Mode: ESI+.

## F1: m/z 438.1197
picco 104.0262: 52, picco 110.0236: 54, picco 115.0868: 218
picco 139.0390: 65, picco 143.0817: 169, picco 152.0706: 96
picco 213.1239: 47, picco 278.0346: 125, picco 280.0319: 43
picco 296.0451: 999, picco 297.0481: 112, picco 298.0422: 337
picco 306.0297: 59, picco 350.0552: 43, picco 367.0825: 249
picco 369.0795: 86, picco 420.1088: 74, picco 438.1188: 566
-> Fragments: 367.0825 C14H21Cl2N2O5+, 296.0451 C11H16Cl2NO4+, 143.0817 C6H11N2O2+, 115.0868 C5H11N2O+. [M+H]+ of C17H25Cl2N3O6; a weak lead is Bactobolin D, CC(N)C(=O)NC(C)C(=O)NC1C2CC(O)CC(O)=C2C(=O)OC1(C)C(Cl)Cl or something close to it. Class: Carboxylic acids and derivatives. tR 249 s.
Candidates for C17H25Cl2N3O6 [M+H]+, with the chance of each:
0.63 Bactobolin D, CC(N)C(=O)NC(C)C(=O)NC1C2CC(O)CC(O)=C2C(=O)OC1(C)C(Cl)Cl
0.37 other

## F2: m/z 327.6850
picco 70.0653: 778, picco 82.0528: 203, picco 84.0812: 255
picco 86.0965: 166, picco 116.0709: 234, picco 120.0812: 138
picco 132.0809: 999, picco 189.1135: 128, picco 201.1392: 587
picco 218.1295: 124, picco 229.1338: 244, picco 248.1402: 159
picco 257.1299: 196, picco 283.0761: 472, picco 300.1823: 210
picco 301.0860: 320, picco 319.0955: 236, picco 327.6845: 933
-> Fragments with one fitting formula: 120.0812 C8H10N+, 116.0709 C5H10NO2+, 86.0965 C5H12N+, 84.0812 C5H10N+, 70.0653 C4H8N+. Often a marker: 86.0965 (leucine or isoleucine immonium), 84.0812 (lysine or pipecolate immonium), 70.0653 (proline immonium); isomers are possible. tR 243 s.

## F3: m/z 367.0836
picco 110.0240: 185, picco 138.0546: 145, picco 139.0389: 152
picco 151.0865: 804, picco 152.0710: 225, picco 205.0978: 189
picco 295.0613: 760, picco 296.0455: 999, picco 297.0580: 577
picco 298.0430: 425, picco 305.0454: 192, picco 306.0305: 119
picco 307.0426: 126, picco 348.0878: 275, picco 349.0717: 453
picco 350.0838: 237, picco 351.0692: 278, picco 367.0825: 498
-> Losses from the precursor: H2O to 349.0717. Likely formula C14H20Cl2N2O5 ([M+H]+, ion C14H21Cl2N2O5+). This scan alone may not settle the call. tR 188 s.
Candidates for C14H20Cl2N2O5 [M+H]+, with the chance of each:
0.38 CC(N)C(=O)NC1C2CC(O)CC(O)=C2C(=O)OC1(C)C(Cl)Cl
0.14 CC(N)C(=O)NC1C2C(=C(O)CCC2O)C(=O)OC1(C)C(Cl)Cl
0.48 other

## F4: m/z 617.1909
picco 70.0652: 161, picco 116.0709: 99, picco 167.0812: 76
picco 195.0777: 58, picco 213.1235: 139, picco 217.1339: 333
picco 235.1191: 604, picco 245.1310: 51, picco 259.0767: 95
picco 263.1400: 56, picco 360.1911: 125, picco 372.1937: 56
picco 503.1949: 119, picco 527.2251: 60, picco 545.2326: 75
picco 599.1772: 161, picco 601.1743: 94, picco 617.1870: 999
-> Fragments with one fitting formula: 167.0812 C8H11N2O2+, 116.0709 C5H10NO2+, 70.0652 C4H8N+. Often a marker: 70.0652 (proline immonium); isomers are possible. Candidate ion formulas, none certain: C30H27F2N8O3S+ 0.50; C26H32F3N4O8S+ 0.50. tR 285 s.

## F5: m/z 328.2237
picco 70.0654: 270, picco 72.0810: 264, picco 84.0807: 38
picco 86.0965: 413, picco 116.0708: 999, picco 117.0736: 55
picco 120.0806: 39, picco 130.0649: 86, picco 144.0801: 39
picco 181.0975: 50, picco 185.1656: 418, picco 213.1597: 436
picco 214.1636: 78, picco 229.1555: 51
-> [M+H]+ of C16H29N3O4; a weak lead is Leu-Val-Pro, CC(C)CC(N)C(=O)NC(C(=O)N1CCCC1C(=O)O)C(C)C or something close to it. Class: Carboxylic acids and derivatives. tR 291 s.
Candidates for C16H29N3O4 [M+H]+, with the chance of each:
0.10 Ile-Val-Pro, CCC(C)C(N)C(=O)NC(C(=O)N1CCCC1C(=O)O)C(C)C
0.08 Val-Ile-Pro, CCC(C)C(NC(=O)C(N)C(C)C)C(=O)N1CCCC1C(=O)O
0.06 Leu-Val-Pro, CC(C)CC(N)C(=O)NC(C(=O)N1CCCC1C(=O)O)C(C)C
0.04 Val-Leu-Pro, CC(C)CC(NC(=O)C(N)C(C)C)C(=O)N1CCCC1C(=O)O
0.72 other

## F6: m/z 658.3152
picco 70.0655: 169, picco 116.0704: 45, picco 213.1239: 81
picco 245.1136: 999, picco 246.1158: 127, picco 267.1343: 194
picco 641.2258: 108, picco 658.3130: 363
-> Fragments with one fitting formula: 70.0655 C4H8N+. Often a marker: 70.0655 (proline immonium); isomers are possible. tR 417 s.

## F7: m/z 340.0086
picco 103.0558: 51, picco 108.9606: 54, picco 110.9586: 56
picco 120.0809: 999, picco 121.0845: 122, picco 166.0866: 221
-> Fragments with one fitting formula: 120.0809 C8H10N+. Often a marker: 120.0809 (phenylalanine immonium); isomers are possible. tR 520 s.

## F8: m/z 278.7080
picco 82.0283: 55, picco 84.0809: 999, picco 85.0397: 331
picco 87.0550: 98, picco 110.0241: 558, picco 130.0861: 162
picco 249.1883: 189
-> No confident match or formula. tR 670 s.

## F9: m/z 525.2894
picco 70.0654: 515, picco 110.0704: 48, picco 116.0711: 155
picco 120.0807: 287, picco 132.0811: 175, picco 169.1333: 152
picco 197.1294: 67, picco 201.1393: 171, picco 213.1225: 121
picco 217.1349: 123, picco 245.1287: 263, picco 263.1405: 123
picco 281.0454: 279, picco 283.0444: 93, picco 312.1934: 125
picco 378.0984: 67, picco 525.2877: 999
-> Fragments with one fitting formula: 169.1333 C9H17N2O+, 132.0811 C9H10N+, 120.0807 C8H10N+, 116.0711 C5H10NO2+, 70.0654 C4H8N+. Often a marker: 120.0807 (phenylalanine immonium), 70.0654 (proline immonium); isomers are possible. tR 287 s.

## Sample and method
Organism or sample type: Burkholderia
Instrument: impact
Sample metadata: medium: LB; strain: Burkholderia multivorans CF-1; time: 48 h; extract: solid-phase extraction
Project: Burkholderia trimethoprim LB
Accession: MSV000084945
